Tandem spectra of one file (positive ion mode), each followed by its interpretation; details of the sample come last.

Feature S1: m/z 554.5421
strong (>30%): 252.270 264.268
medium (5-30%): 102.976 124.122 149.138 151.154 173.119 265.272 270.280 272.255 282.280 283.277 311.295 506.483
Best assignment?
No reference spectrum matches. Formula: undetermined. RT = 10.6 min

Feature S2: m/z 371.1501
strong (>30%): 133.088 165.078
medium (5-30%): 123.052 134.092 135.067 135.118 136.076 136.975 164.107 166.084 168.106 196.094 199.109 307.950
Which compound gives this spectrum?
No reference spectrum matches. Formula: undetermined. Small ions: 136.076 C8H10NO+. RT = 4.5 min

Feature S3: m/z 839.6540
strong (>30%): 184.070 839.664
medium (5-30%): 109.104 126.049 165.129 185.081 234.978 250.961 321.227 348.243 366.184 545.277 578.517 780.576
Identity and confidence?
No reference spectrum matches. Formula: undetermined. Precursor loses C3H9N to 780.576. RT = 7.6 min

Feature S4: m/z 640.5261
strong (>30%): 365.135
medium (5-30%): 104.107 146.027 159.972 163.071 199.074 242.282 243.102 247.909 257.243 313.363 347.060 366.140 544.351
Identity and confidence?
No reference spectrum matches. Formula: undetermined. Small ions: 104.107 C5H14NO+. RT = 6.5 min

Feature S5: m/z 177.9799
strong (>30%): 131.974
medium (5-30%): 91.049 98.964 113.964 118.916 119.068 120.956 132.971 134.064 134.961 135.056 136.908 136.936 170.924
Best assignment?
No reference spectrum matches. Ranked ion formulas (unconfirmed): C4H4NO5S+ 0.13. Precursor loses CH2O2 to 131.974, CH2O2 + H2O to 113.964. RT = 13.4 min

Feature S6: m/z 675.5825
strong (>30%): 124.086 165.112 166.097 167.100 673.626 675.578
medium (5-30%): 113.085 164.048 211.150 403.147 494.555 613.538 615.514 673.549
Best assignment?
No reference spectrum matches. Formula: undetermined. Small ions: 124.086 C6H10N3+. RT = 12.7 min

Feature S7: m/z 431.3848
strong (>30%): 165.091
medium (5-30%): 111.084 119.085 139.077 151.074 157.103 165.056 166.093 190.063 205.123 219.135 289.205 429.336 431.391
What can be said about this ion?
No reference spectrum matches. Formula: undetermined. Small ions: 119.085 C9H11+. RT = 10.0 min

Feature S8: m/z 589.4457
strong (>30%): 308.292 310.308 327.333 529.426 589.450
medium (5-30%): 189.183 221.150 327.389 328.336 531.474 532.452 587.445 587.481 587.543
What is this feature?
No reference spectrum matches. Formula: undetermined. Precursor loses C2H4O2 to 529.426. RT = 10.5 min

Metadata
Source given for the study: Pseudomonas aeruginosa group
Acquired on: maXis
Sample metadata: material: sputum culture in artificial CF medium; health: cystic fibrosis; setting: pH 5.5
Title: WinCF pH Experiments
Tags: cystic fibrosis
